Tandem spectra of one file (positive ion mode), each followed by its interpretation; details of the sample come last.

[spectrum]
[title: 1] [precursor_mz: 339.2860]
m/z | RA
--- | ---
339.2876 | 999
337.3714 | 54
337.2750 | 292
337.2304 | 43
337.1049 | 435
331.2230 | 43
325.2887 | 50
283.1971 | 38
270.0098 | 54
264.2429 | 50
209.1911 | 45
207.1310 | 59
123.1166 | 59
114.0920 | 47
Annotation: Best ion formula, uncertain: C19H40NaO3+. Another ion of the same compound would help confirm this. Elutes at 445 s.

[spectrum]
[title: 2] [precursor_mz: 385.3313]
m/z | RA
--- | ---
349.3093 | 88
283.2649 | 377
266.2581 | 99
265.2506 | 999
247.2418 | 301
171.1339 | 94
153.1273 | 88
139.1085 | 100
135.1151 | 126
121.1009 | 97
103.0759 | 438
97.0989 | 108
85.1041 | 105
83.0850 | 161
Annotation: The ion is C23H45O4+. This scan alone may not settle the call. Elutes at 474 s.

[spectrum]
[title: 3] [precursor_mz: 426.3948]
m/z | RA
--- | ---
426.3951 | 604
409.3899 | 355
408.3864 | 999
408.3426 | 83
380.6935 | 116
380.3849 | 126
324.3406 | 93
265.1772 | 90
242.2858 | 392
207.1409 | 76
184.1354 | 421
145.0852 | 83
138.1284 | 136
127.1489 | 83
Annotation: The ion is C26H52NO3+. This scan alone may not settle the call. Elutes at 464 s.

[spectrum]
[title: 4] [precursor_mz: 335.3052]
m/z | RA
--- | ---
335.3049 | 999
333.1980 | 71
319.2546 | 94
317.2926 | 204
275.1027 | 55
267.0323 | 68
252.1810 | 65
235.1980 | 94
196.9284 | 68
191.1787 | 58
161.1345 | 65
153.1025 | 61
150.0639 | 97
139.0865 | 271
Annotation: Best ion formula, uncertain: C21H39N2O+. Elutes at 471 s.

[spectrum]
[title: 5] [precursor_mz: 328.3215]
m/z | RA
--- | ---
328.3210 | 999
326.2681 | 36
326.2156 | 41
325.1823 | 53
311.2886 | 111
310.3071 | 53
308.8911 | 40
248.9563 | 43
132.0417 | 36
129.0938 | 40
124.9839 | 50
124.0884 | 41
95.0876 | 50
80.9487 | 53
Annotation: The ion is C20H42NO2+. This scan alone may not settle the call. Elutes at 439 s.

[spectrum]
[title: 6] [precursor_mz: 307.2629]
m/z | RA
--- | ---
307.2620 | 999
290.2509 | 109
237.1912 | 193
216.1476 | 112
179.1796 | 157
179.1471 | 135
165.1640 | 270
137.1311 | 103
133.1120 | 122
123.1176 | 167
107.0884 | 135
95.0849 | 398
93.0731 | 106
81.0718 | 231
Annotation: The ion is C20H35O2+. Elutes at 442 s.

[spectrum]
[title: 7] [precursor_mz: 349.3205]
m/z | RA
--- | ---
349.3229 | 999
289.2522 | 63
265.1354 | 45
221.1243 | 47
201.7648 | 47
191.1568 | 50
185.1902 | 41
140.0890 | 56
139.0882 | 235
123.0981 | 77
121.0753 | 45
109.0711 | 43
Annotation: Best ion formula, uncertain: C22H41N2O+. This scan alone may not settle the call. Elutes at 484 s.

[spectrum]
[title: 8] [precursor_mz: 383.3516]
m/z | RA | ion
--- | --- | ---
381.3052 | 304 | 
360.1920 | 64 | 
340.1811 | 145 | 
339.3446 | 128 | 
338.3395 | 88 | 
287.1295 | 105 | 
284.0973 | 67 | 
275.2629 | 91 | 
167.0114 | 81 | 
136.0752 | 74 | 
127.1108 | 209 | C8H15O+
109.1018 | 999 | C8H13+
98.9836 | 84 | 
95.0874 | 71 | 
Annotation: The ion is C24H47O3+. This scan alone may not settle the call. Elutes at 461 s.

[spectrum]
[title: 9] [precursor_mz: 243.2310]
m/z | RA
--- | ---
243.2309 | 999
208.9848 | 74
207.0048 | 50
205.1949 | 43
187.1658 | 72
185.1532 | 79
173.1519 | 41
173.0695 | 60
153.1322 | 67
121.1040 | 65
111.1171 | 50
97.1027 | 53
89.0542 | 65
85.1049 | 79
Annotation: The ion is C15H31O2+. This scan alone may not settle the call. Elutes at 424 s.

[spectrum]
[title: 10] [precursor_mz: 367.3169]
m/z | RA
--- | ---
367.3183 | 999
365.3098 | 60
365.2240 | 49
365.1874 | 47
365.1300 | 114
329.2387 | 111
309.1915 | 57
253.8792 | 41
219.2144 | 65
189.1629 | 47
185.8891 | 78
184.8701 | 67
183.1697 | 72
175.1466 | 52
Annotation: Best ion formula, uncertain: C21H44NaO3+. This scan alone may not settle the call. Elutes at 483 s.

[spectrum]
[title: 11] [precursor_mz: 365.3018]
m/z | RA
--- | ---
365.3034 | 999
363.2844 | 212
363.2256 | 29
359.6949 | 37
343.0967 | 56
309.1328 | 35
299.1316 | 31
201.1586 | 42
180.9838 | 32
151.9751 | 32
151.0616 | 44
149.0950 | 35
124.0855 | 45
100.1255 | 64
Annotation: Best ion formula, uncertain: C21H42NaO3+. This scan alone may not settle the call. Elutes at 452 s.

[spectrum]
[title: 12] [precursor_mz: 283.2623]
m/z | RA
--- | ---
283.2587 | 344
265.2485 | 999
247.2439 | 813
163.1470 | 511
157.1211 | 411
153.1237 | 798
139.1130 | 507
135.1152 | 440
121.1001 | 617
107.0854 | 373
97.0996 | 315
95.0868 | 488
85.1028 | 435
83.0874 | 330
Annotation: The ion is C18H35O2+. This scan alone may not settle the call. Much of the strong signal is not assigned to this ion. Elutes at 458 s.

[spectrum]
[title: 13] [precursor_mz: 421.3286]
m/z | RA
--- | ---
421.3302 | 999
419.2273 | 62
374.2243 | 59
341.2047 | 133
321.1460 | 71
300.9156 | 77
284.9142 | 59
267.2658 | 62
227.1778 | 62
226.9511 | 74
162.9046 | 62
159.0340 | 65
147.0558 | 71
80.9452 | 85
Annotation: Best ion formula, uncertain: C24H46NaO4+. Another ion of the same compound would help confirm this. Elutes at 488 s.

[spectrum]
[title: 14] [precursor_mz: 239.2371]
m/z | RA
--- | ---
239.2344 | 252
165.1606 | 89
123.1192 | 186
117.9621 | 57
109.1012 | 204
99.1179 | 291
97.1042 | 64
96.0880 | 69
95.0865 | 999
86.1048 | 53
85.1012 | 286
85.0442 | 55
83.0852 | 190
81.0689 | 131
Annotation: The ion is C16H31O+. This scan alone may not settle the call. Elutes at 448 s.

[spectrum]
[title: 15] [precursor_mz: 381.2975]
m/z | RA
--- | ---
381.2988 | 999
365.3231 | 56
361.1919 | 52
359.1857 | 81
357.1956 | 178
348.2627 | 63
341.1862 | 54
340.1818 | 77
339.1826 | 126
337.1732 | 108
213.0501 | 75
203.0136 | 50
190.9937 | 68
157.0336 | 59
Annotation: The ion is C21H42NaO4+. Another ion of the same compound would help confirm this. Elutes at 459 s.

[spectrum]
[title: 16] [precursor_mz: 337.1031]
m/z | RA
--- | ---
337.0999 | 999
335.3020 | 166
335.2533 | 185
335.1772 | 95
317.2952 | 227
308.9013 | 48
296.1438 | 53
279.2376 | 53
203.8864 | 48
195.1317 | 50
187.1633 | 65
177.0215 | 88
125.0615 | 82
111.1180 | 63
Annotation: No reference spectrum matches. No formula scored well. Elutes at 483 s.

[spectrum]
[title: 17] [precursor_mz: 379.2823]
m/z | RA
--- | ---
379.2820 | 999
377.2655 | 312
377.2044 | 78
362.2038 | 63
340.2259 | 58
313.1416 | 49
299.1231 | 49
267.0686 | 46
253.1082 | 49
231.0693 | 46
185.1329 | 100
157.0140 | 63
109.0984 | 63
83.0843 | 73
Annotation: Best ion formula, uncertain: C23H39O4+. This scan alone may not settle the call. Elutes at 425 s.

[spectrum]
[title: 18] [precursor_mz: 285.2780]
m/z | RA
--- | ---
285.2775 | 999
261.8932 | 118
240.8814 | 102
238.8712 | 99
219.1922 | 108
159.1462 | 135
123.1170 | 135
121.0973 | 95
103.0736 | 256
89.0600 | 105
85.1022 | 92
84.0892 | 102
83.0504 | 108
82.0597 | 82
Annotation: The ion is C18H37O2+. This scan alone may not settle the call. Elutes at 482 s.

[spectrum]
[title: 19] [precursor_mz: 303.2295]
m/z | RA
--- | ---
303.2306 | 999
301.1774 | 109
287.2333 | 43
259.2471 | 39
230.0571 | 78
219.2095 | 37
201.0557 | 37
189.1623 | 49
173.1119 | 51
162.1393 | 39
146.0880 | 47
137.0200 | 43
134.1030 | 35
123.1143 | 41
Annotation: Best ion formula, uncertain: C18H32NaO2+. This scan alone may not settle the call. Elutes at 430 s.

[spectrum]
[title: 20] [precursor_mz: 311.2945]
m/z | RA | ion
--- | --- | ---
311.2936 | 865 | precursor
265.2509 | 815 | 
248.2453 | 132 | 
247.2416 | 999 | C18H31+ (C2H8O2 lost)
177.1640 | 130 | 
149.1318 | 167 | C11H17+
135.1180 | 263 | 
123.1162 | 129 | C9H15+
121.1009 | 185 | C9H13+
111.1158 | 251 | C8H15+
97.1012 | 216 | C7H13+
95.0857 | 174 | C7H11+
83.0864 | 210 | C6H11+
81.0699 | 159 | C6H9+
Annotation: C20H39O2+; most likely C20H38O2 as [M+H]+. No structure assigned. This scan alone may not settle the call. Elutes at 448 s.

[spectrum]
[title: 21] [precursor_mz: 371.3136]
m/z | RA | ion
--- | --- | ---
283.2646 | 366 | 
266.2524 | 177 | 
265.2517 | 999 | C18H33O+
248.2438 | 94 | 
247.2453 | 257 | 
209.1893 | 98 | C14H25O+
153.1248 | 105 | 
149.1322 | 162 | C11H17+
135.1190 | 269 | 
111.1175 | 168 | C8H15+
97.1017 | 202 | C7H13+
89.0600 | 114 | 
85.1000 | 104 | 
83.0865 | 159 | 
Annotation: The ion is C22H43O4+. This scan alone may not settle the call. Elutes at 460 s.

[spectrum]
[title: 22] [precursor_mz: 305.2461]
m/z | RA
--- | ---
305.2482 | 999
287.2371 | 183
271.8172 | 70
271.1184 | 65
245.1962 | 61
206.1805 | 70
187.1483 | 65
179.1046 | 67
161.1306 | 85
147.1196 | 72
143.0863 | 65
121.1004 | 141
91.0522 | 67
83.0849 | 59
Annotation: The ion is C20H33O2+. This scan alone may not settle the call. Elutes at 425 s.

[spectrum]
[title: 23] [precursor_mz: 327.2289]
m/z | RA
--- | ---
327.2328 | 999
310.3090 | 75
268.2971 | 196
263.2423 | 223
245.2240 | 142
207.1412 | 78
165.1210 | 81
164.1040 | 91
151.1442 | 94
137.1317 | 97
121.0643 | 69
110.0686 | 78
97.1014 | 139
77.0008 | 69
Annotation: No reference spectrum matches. No formula scored well. By mass alone: 121.0643 C8H9O+, 97.1014 C7H13+. Elutes at 426 s.

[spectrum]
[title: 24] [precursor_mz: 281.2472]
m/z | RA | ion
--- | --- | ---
281.2457 | 261 | precursor
263.2353 | 999 | 
245.2253 | 590 | C18H29+ (2 H2O lost)
179.1430 | 263 | C12H19O+
161.1325 | 309 | 
153.1612 | 226 | 
151.1126 | 260 | 
149.1330 | 238 | C11H17+
111.1174 | 494 | C8H15+
111.0820 | 258 | 
97.1015 | 978 | C7H13+
95.0852 | 327 | C7H11+
83.0861 | 816 | C6H11+
81.0691 | 400 | C6H9+
Annotation: C18H33O2+; most likely C18H32O2 as [M+H]+. No structure assigned. Class: Fatty Acyls. Elutes at 430 s.

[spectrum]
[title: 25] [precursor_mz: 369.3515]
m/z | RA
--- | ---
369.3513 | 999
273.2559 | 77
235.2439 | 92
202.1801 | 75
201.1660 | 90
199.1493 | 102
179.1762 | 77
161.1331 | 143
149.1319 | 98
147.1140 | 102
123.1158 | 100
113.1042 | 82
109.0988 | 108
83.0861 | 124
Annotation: Best ion formula, uncertain: C27H45+. Elutes at 469 s.

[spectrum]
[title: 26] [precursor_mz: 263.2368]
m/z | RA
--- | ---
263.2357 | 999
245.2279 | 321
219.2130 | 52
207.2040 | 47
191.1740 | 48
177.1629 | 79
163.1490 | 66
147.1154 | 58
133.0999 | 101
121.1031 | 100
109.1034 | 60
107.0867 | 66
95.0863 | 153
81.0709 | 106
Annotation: The ion is C18H31O+. Elutes at 430 s.

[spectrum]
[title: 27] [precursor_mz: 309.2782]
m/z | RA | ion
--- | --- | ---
264.2394 | 200 | 
263.2364 | 999 | C18H31O+ (C2H6O lost)
246.2301 | 213 | 
245.2255 | 658 | C18H29+ (C2H8O2 lost)
179.1746 | 165 | 
165.1636 | 135 | C12H21+
147.1169 | 334 | C11H15+
135.1195 | 143 | 
123.1170 | 145 | C9H15+
111.1168 | 169 | C8H15+
109.1019 | 178 | C8H13+
97.0983 | 145 | 
95.0849 | 293 | C7H11+
81.0698 | 268 | C6H9+
Annotation: Tentatively the lipid FA 18:2 ethyl ester (C20H36O2, [M+H]+). Elutes at 427 s.

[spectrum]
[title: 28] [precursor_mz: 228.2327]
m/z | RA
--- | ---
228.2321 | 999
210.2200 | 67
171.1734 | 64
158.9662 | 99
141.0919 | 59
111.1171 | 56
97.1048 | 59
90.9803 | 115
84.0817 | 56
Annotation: Best ion formula, uncertain: C14H30NO+. This scan alone may not settle the call. Elutes at 424 s.

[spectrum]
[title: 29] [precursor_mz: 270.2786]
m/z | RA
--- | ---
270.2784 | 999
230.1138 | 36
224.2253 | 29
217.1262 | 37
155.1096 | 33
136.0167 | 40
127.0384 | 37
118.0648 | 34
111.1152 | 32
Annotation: Best ion formula, uncertain: C17H36NO+. This scan alone may not settle the call. Elutes at 480 s.

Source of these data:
Sample origin: Homo sapiens
MS platform: impact
Study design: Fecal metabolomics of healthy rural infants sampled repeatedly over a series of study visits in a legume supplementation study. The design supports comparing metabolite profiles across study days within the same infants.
Sample: material: feces; time: day 24; extract: ethanol-water (9:1); method: C18 reverse phase, ESI positive, Maxis Impact HD; clinical group: healthy
Study: Malawi Legume Study
Repository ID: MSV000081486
